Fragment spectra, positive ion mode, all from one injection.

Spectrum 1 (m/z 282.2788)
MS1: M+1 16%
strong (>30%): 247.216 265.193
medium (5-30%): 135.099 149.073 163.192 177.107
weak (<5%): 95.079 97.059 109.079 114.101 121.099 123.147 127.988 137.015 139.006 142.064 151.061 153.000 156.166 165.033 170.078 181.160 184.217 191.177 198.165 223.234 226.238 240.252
Ion formula probably C18H36NO+. Some main peaks are unassigned, so the spectrum may be mixed. Elutes at 5456 s. CE 35.

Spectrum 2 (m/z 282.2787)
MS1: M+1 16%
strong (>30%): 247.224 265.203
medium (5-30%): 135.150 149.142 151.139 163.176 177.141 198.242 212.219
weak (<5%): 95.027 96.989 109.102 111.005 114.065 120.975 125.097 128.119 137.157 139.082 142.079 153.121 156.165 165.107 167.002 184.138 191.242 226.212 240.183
Ion formula probably C18H36NO+. Some main peaks are unassigned, so the spectrum may be mixed. Elutes at 5462 s. CE 35.

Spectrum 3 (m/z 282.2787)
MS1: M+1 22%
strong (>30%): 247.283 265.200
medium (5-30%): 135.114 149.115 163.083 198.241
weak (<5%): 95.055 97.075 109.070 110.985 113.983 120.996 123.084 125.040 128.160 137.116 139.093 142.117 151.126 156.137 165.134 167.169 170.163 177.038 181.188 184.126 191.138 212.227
Ion formula probably C18H36NO+. This scan alone may not settle the call. Some main peaks are unassigned, so the spectrum may be mixed. Elutes at 5458 s. CE 35.

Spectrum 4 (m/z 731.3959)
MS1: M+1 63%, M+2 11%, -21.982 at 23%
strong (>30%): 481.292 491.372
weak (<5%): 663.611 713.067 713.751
Ion formula probably C38H60NaO12+. This scan alone may not settle the call. (p = 0.72). Elutes at 5451 s. CE 35.
Annotated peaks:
- 481.292 C28H42NaO5+

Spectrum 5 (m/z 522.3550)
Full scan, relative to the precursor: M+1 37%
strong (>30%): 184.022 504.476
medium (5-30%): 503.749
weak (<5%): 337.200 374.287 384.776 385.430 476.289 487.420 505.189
Ion formula probably C26H53NO7P+. This scan alone may not settle the call. Elutes at 5452 s. CE 35.

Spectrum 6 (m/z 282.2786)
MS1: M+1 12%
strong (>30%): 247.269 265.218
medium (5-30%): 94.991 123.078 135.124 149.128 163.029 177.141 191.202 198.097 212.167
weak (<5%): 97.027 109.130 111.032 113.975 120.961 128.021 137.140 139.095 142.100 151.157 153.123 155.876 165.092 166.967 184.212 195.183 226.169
Ion formula probably C18H36NO+. This scan alone may not settle the call. Some main peaks are unassigned, so the spectrum may be mixed. Elutes at 5454 s. CE 35.

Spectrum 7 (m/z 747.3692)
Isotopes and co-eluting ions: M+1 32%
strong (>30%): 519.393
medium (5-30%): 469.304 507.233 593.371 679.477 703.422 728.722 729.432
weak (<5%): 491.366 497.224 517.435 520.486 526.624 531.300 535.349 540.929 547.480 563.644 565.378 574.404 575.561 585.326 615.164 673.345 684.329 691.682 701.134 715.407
Candidate ion formulas, none certain: C38H55N2O13+, score 0.14. Elutes at 5456 s. CE 35.

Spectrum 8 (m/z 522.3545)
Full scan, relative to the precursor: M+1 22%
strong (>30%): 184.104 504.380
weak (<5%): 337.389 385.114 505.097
Ion formula probably C26H53NO7P+. This scan alone may not settle the call. Some main peaks are unassigned, so the spectrum may be mixed. Elutes at 5450 s. CE 35.

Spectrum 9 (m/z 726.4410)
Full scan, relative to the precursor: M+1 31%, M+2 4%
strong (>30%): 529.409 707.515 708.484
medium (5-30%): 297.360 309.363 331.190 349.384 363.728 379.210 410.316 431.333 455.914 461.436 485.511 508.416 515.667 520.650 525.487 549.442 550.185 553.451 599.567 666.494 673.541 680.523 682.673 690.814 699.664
Ion formula probably C38H64NO12+. Another ion of the same compound would help confirm this. Some main peaks are unassigned, so the spectrum may be mixed. Elutes at 5449 s. CE 35.

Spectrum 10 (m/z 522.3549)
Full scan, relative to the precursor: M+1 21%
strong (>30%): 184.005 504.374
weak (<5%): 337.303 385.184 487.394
Ion formula probably C26H53NO7P+. This scan alone may not settle the call. Elutes at 5457 s. CE 35.

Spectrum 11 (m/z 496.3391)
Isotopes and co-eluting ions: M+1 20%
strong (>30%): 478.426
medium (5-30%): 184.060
Ion formula probably C24H51NO7P+. Some main peaks are unassigned, so the spectrum may be mixed. Elutes at 5459 s. CE 35.

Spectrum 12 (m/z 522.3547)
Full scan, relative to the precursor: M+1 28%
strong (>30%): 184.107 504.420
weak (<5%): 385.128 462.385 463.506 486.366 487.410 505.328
Ion formula probably C26H53NO7P+. This scan alone may not settle the call. Some main peaks are unassigned, so the spectrum may be mixed. Elutes at 5455 s. CE 35.

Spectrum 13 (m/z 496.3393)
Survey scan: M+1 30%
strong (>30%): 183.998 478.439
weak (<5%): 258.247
Ion formula probably C24H51NO7P+. This scan alone may not settle the call. Some main peaks are unassigned, so the spectrum may be mixed. Elutes at 5448 s. CE 35.

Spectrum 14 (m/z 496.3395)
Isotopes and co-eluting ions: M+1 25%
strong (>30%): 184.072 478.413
Ion formula probably C24H51NO7P+. This scan alone may not settle the call. Some main peaks are unassigned, so the spectrum may be mixed. Elutes at 5456 s. CE 35.

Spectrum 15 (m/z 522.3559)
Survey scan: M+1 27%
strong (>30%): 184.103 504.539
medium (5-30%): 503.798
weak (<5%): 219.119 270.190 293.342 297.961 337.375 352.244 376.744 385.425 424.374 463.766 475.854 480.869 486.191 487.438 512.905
Ion formula probably C26H53NO7P+. This scan alone may not settle the call. Some main peaks are unassigned, so the spectrum may be mixed. Elutes at 5461 s. CE 35.

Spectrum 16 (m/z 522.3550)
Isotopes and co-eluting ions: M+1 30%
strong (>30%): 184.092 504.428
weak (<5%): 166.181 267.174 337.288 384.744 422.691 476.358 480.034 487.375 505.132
Ion formula probably C26H53NO7P+. This scan alone may not settle the call. Some main peaks are unassigned, so the spectrum may be mixed. Elutes at 5459 s. CE 35.

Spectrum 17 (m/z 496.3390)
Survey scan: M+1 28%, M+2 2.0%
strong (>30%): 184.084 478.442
Ion formula probably C24H51NO7P+. This scan alone may not settle the call. Some main peaks are unassigned, so the spectrum may be mixed. Elutes at 5452 s. CE 35.

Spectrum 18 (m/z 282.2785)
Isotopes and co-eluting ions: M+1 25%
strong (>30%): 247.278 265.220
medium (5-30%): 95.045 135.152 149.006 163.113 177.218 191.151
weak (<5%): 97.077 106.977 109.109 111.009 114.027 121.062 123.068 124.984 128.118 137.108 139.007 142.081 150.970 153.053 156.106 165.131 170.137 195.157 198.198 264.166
Ion formula probably C18H36NO+. This scan alone may not settle the call. Some main peaks are unassigned, so the spectrum may be mixed. Elutes at 5453 s. CE 35.

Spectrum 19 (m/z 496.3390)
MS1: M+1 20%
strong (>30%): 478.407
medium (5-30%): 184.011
Ion formula probably C24H51NO7P+. This scan alone may not settle the call. Some main peaks are unassigned, so the spectrum may be mixed. Elutes at 5458 s. CE 35.

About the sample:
Listed for the study as a whole: Petroselinum crispum, blank sample
Instrument: LTQ-FT (Thermo Fisher Scientific)
Sample: treatment: cultivation shelf grown, 34S labeled; organism: Petroselinum crispum; tissue: shoot
Dataset: LC-MS analysis of parsley
Repository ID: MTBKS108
